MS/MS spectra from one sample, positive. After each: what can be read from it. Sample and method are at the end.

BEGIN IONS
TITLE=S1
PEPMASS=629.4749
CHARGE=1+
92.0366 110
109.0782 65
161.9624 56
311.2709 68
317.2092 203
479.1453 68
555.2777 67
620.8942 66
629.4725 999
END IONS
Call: Ion formula probably C37H66NaO6+. RT = 1465 s

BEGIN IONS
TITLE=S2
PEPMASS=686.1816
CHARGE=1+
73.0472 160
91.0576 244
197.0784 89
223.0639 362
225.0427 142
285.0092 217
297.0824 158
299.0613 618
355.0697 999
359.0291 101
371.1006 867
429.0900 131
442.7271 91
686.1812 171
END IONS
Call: Likely siloxane background ion. Estimated probability 0.95. RT = 1379 s

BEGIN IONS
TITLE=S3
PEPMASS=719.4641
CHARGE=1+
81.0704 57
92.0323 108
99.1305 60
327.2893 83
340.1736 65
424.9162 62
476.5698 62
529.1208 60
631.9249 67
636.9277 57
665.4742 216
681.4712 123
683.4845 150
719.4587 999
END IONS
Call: Low-mass fragments fit 81.0704 C6H9+. RT = 1362 s

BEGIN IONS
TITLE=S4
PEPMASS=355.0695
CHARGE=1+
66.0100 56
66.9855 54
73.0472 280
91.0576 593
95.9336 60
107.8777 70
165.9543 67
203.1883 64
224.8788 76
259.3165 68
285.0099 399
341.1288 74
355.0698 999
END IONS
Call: Likely siloxane background ion. Estimated probability 0.95. RT = 1375 s

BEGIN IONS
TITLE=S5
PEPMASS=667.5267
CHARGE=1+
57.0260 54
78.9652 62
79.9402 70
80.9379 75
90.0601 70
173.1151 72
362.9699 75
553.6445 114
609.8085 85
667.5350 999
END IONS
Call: Likely inorganic or metal-containing ion. Estimated probability 0.65. RT = 1366 s

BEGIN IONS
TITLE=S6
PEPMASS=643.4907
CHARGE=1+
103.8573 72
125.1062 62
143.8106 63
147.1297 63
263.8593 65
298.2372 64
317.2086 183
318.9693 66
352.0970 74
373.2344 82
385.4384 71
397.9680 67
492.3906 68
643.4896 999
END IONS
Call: Fragments: 373.2344 C21H34NaO4+, 317.2086 C18H30NaO3+. Ion formula probably C38H68NaO6+. RT = 1497 s

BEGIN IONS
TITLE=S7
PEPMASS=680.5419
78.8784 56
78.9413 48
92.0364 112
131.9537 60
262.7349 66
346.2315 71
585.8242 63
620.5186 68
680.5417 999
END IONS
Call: Likely inorganic or metal-containing ion. Estimated probability 0.65. RT = 1442 s

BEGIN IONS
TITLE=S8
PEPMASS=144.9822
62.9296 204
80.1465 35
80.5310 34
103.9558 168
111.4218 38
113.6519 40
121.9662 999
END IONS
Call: Likely inorganic or metal-containing ion. Estimated probability 0.80. RT = 1400 s

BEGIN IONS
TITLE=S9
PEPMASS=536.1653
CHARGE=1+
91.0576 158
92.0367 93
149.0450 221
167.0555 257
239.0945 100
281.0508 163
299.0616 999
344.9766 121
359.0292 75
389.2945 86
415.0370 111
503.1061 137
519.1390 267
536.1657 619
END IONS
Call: Precursor loses NH3 to 519.1390. Low-mass fragments fit 149.0450 C5H9O5+. RT = 1440 s

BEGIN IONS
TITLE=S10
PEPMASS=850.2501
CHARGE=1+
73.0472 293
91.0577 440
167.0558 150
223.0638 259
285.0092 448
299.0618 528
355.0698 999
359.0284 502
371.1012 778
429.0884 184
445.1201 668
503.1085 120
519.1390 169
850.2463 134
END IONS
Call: Likely siloxane background ion. Estimated probability 0.95. RT = 1402 s

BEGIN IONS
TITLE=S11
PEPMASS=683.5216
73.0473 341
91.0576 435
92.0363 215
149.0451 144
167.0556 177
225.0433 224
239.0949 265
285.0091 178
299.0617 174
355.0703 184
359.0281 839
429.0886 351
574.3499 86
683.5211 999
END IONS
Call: Likely siloxane background ion. Estimated probability 0.95. RT = 1520 s

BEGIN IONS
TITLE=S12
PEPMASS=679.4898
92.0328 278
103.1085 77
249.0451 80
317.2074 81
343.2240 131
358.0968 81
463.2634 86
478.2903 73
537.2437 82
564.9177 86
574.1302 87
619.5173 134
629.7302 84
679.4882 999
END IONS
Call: Ion formula probably C41H68NaO6+. Another ion of the same compound would help confirm this. RT = 1396 s

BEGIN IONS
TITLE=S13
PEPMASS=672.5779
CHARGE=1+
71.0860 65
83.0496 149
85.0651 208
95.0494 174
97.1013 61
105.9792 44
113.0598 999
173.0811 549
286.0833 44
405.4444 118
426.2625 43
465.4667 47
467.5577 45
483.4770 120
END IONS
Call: Fragment formulas: 483.4770 C31H63O3+, 173.0811 C8H13O4+, 113.0598 C6H9O2+, 95.0494 C6H7O+, 85.0651 C5H9O+, 83.0496 C5H7O+. Likely formula C39H74O7 ([M+NH4]+, ion C39H78NO7+). Estimated probability 0.73. RT = 1440 s

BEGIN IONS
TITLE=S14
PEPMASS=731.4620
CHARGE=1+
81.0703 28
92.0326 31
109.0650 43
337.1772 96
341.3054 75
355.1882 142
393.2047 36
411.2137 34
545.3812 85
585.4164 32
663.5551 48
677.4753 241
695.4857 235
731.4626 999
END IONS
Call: Precursor loses HCl to 695.4857. Low-mass fragments fit 109.0650 C7H9O+, 81.0703 C6H9+. RT = 1404 s

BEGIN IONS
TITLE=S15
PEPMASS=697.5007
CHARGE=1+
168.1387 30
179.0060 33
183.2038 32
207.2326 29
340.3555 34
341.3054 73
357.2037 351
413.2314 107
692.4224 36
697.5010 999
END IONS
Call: Ion formula probably C41H70NaO7+. Estimated probability 0.81. RT = 1399 s

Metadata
Organism or sample type: Caenorhabditis elegans
MS platform: Q Exactive HF
Preparation in this study: Lyophilized worm pellets or media extracted with methanol, dried, resuspended in methanol. Hypersil GOLD C18 UHPLC, water-acetonitrile with formic acid, Q Exactive HF, ESI positive, MS2 top10.
Strain: N2 (wild type)
Genotype: wild type
Material: worm body (endo-metabolome)
Method: positive mode, MS2 top10
Project: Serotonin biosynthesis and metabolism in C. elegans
Keywords: metabolomics, C. elegans, serotonin, tryptophan hydroxylase, phenylalanine hydroxylase, biosynthesis
MassIVE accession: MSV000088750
